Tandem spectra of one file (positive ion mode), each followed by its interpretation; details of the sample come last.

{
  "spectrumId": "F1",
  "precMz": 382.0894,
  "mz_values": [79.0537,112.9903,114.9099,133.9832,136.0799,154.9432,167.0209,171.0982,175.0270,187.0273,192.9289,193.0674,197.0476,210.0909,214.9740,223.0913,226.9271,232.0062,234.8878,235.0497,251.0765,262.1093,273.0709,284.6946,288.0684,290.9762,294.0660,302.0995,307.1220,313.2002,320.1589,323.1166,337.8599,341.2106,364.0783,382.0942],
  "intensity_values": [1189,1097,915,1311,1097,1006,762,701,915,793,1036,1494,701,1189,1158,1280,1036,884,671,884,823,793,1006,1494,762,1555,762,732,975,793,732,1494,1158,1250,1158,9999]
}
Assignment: Losses from the precursor: H2O to 364.0783. By mass alone: 79.0537 C6H7+. No formula scored well. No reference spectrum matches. It comes off at 185 s.

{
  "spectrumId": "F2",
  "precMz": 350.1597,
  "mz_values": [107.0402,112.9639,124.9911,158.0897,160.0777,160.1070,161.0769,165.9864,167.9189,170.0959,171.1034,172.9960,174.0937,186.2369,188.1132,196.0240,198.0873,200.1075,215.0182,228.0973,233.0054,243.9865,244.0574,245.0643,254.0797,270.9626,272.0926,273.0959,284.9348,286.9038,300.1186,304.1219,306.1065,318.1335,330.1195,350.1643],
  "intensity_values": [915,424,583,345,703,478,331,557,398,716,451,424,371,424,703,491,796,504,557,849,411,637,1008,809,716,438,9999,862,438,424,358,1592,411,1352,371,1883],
  "label": ["","","","","","","","","","C12H12N+","","","","","","C8H6NO5+","","C13H14NO+","","","","","","","C15H12NO3+","","C15H14NO4+","","","","","","","C17H20NO5+","",""]
}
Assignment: Ion C18H24NO6+, likely [M+H]+ of C18H23NO6; structure open. It comes off at 186 s.
Candidates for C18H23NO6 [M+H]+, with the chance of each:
- CCOC(=O)C1(C#N)C(c2ccccc2)C(OC)(OC)C1(OC)OC 38%
- CCOC(=O)c1[nH]c(C)c(-c2ccc(OC)c(OC)c2OC)c1CO 14%
- something else 48%

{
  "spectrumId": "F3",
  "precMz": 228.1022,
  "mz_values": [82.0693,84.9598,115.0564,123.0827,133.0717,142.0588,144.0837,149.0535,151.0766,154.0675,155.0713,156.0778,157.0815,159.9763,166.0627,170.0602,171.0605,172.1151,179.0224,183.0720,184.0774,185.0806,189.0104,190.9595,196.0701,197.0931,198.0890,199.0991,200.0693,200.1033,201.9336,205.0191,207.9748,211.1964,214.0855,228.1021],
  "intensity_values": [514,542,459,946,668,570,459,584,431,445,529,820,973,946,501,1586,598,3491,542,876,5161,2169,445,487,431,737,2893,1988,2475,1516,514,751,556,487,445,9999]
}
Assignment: Composition C14H14NO2+; not identified further. It comes off at 165 s.

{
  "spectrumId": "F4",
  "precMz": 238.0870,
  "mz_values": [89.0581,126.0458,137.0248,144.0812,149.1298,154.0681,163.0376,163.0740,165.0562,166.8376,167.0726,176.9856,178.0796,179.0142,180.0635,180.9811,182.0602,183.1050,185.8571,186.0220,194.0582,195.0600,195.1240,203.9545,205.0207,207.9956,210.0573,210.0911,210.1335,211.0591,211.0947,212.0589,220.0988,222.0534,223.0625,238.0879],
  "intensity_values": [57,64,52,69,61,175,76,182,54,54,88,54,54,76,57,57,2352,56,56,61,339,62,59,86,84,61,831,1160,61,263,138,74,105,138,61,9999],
  "label": ["","","","","","","","","","","","","","","","","C12H8NO+","","","","","","","","","","","C14H12NO+","","","","","","","","C15H12NO2+ precursor"]
}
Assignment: Ion C15H12NO2+, likely [M+H]+ of C15H11NO2; structure open. A better scan would help confirm this. It comes off at 157 s.

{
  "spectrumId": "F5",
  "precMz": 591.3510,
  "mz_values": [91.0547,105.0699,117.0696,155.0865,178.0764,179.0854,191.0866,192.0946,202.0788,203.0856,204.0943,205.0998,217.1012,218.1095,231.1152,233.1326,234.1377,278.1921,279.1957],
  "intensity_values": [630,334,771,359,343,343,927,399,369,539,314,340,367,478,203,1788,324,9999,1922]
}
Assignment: By mass alone: 117.0696 C9H9+, 91.0547 C7H7+. No formula scored well. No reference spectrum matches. It comes off at 204 s.

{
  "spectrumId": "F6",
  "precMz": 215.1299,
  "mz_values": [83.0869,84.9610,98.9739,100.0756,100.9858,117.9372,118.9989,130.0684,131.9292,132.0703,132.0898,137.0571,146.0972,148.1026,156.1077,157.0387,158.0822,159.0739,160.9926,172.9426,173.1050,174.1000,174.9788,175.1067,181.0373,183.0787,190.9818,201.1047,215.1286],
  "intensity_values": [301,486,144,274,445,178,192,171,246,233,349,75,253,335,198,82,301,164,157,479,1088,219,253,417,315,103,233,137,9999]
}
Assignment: Losses from the precursor: C5H8O4 to 83.0869. By mass alone: 146.0972 C10H12N+. No formula scored well. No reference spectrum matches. It comes off at 146 s.

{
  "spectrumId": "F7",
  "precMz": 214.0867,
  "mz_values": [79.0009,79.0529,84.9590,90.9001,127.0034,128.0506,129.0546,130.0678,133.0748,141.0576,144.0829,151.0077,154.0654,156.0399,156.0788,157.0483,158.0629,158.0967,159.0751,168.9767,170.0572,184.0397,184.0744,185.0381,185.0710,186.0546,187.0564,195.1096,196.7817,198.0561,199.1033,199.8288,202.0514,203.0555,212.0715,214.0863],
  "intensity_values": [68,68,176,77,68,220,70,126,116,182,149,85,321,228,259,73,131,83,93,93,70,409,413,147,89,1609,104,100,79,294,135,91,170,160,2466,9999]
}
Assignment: Tentative composition C13H12NO2+. The call may need more than this one scan. It comes off at 153 s.

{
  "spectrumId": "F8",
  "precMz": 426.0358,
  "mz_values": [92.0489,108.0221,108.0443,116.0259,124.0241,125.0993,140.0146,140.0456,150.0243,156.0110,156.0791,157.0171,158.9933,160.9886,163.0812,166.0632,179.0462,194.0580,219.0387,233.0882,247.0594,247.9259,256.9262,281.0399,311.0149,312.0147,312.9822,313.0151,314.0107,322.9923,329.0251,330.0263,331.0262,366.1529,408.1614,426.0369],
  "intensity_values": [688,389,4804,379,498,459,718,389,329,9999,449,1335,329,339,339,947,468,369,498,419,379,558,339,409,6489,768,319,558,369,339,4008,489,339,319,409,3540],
  "label": ["C6H6N+","","C6H6NO+","","C3H10NS2+","","","","","C6H6NO2S+","","","","","","","C8H7N2O3+","","","","","","","","C12H11N2O4S2+","","","C12H13N2O2S3+","","","C10H11N5O4S2+•","","","","","C15H16N5O4S3+ precursor"]
}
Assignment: Tentative composition C15H16N5O4S3+. It comes off at 188 s.

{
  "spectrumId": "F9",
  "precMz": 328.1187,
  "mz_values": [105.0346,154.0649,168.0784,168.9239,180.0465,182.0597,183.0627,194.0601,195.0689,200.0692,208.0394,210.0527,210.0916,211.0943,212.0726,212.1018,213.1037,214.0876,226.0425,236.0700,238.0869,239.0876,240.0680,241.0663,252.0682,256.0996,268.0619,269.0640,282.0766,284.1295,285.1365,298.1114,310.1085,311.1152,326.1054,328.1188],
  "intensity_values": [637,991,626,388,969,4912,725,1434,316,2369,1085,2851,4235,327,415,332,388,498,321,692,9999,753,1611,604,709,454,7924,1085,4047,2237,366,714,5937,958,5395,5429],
  "label": ["","C11H8N+","","","","C12H8NO+","","C13H8NO+","","C9H12O5+•","","C10H10O5+•","C14H12NO+","","","","","C13H12NO2+","","C15H10NO2+","C15H12NO2+","","","","","","C15H10NO4+","","C16H12NO4+","C17H18NO3+","","","C18H16NO4+","","","C18H18NO5+ precursor"]
}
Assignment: Ion C18H18NO5+, likely [M+H]+ of C18H17NO5; structure open. It comes off at 164 s.

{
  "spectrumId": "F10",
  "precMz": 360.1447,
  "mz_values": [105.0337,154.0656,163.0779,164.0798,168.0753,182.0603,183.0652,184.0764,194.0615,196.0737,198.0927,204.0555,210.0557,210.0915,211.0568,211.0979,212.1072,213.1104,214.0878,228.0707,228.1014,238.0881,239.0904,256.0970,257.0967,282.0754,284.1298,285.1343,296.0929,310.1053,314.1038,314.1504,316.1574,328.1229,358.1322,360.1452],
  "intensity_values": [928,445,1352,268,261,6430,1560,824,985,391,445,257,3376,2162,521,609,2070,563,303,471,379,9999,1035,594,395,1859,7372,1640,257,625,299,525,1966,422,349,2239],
  "label": ["C7H5O+","C11H8N+","","","","C12H8NO+","","C12H10NO+","","","","","C13H8NO2+","C14H12NO+","","","C14H14NO+","","","","","","","C15H14NO3+","","C16H12NO4+","C17H18NO3+","","","C18H16NO4+","","","","","","C19H22NO6+ precursor"]
}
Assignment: Ion C19H22NO6+, likely [M+H]+ of C19H21NO6; structure open. It comes off at 166 s.

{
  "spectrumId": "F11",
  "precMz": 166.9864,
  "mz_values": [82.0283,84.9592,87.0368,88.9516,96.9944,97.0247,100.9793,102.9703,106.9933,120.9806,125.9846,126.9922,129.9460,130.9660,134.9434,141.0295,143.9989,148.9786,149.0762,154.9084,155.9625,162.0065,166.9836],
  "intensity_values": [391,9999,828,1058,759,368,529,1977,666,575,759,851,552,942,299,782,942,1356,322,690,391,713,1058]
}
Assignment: Reads as inorganic or metal-containing ion. It comes off at 61 s.

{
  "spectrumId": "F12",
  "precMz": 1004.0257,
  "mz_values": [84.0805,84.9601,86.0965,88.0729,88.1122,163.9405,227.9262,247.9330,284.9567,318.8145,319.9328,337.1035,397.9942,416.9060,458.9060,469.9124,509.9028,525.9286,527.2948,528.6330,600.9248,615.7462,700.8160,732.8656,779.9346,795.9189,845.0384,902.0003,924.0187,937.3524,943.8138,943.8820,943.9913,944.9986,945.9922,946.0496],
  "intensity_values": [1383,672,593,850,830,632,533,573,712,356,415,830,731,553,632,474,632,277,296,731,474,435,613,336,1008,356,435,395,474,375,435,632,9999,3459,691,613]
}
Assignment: By mass alone: 88.1122 C5H14N+, 86.0965 C5H12N+, 84.0805 C5H10N+. No formula scored well. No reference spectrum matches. It comes off at 122 s.

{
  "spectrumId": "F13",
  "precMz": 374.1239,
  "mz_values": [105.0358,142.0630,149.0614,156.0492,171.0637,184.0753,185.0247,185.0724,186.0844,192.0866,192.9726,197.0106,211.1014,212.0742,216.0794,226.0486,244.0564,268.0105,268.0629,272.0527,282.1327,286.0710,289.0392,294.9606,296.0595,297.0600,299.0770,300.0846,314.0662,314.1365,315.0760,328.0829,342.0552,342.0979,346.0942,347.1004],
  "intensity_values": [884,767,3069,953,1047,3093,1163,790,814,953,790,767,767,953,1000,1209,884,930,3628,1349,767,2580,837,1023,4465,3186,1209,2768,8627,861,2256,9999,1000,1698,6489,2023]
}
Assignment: Losses from the precursor: CH4O to 342.0979, C2H6O to 328.0829. No formula scored well. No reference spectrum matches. It comes off at 201 s.

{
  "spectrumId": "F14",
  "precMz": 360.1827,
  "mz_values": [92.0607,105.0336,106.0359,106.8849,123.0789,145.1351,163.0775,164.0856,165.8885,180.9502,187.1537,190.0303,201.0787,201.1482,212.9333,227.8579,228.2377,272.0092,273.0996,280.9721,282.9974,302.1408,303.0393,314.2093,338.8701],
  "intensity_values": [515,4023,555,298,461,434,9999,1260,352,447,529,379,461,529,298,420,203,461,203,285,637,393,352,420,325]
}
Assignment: Composition C20H26NO5+; not identified further. A better scan would help confirm this. Much of the strong signal is not assigned to this ion. It comes off at 51 s.

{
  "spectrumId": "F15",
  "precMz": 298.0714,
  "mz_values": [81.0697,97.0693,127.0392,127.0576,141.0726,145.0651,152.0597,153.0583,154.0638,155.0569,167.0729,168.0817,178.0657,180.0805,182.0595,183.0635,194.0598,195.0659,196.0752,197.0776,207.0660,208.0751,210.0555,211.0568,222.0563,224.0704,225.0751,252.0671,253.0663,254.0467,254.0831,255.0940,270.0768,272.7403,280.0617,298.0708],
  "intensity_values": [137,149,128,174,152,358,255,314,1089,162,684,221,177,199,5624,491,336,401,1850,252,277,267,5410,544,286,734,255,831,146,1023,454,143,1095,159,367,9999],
  "label": ["","","","","","C10H9O+","","","","","C12H9N+•","","","","C12H8NO+","","C13H8NO+","","C13H10NO+","","","C14H10NO+","C13H8NO2+","","C14H8NO2+","C14H10NO2+","","C15H10NO3+","","","","","C15H12NO4+","","C16H10NO4+","C16H12NO5+ precursor"]
}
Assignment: Ion C16H12NO5+, likely [M+H]+ of C16H11NO5; structure open. It comes off at 150 s.

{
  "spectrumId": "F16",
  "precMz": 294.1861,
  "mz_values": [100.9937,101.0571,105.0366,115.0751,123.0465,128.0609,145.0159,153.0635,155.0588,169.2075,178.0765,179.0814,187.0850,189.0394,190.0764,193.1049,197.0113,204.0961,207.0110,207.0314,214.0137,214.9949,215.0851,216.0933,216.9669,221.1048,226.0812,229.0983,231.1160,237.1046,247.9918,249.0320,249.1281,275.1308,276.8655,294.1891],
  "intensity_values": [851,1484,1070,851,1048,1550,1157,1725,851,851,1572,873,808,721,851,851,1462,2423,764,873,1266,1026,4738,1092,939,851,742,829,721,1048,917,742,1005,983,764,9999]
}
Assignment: Losses from the precursor: C2H7N to 249.1281. No formula scored well. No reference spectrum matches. It comes off at 198 s.

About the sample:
MS platform: maXis
Preparation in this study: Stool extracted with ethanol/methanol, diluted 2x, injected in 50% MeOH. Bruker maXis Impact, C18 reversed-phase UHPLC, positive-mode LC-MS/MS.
Run type: pooled QC
Study: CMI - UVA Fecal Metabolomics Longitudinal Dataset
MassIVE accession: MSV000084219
